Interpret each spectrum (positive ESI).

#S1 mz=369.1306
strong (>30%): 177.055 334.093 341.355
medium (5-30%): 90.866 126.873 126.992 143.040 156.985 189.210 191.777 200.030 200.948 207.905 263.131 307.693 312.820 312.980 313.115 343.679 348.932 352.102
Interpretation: Ion formula probably C16H21N2O8+. This scan alone may not settle the call. It comes off at 5.5 min.

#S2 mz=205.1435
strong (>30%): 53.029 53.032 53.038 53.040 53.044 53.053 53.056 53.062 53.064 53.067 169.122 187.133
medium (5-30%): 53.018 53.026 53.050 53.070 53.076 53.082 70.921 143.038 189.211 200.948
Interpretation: Ion formula probably C10H21O4+. Much of the strong signal is not assigned to this ion. It comes off at 5.8 min.

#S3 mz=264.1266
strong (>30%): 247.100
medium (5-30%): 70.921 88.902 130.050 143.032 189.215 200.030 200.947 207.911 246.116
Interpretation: Ion formula probably C11H22NO4S+. This scan alone may not settle the call. It comes off at 6.0 min.
Ranked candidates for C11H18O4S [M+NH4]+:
- COS(=O)(=O)CC12CCC(CC1=O)C2(C)C: 25%
- none of these: 75%
Peak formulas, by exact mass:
- 247.100: C11H19O4S+
- 246.116: C11H20NO3S+
- 130.050: C5H8NO3+

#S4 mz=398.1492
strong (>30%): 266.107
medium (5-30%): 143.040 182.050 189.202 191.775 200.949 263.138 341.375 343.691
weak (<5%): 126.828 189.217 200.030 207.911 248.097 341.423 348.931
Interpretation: Ion formula probably C16H24N5O5S+. It comes off at 6.2 min.
Ranked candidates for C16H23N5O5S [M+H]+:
- 2-Methylthioribosyl-trans-zeatin, CSc1nc(NCC=C(C)CO)c2ncn(C3OC(CO)C(O)C3O)c2n1: 32%
- C=C(C)CC(O)N(SC)c1ncnc2c1ncn2C1OC(CO)C(O)C1O: 4%
- CSc1nc(NC(O)C=C(C)C)c2ncn(C3OC(CO)C(O)C3O)c2n1: 3%
- none of these: 61%
Peak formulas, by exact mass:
- 266.107: C11H16N5OS+
- 263.138: C14H19N2O3+
- 182.050: C6H8N5S+

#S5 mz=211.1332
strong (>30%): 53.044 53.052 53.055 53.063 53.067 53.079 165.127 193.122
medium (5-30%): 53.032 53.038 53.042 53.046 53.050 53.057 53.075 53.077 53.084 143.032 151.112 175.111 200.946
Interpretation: Ion formula probably C12H19O3+. Much of the strong signal is not assigned to this ion. It comes off at 6.4 min.

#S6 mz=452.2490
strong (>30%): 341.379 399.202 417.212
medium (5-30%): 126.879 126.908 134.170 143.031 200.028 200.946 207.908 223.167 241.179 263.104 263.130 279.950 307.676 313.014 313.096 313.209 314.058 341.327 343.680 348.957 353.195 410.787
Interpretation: Ion formula probably C20H38NO10+. This scan alone may not settle the call. It comes off at 7.8 min.

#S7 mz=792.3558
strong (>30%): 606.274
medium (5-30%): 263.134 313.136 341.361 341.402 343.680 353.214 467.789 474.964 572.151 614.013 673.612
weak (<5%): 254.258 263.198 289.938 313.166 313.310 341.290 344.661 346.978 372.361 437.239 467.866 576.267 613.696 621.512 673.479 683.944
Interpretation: Ion formula probably C40H54N7O6S2+. It comes off at 8.2 min.
Ranked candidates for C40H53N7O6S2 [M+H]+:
- CN(Cc1csc(C(C)(C)O)n1)C(=O)NC(CCN1CCOCC1)C(=O)NC(CCC(Cc1ccccc1)NC(=O)OCc1cncs1)Cc1ccccc1: 45%
- none of these: 55%
Peak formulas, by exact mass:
- 606.274: C32H40N5O5S+
- 341.290: C18H37N4O2+
- 263.134: C9H19N4O5+

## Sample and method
Mass spectrometer: LTQ Orbitrap
Run details: method: positive ionization, DDA, LTQ Orbitrap; run type: pooled QC
Study: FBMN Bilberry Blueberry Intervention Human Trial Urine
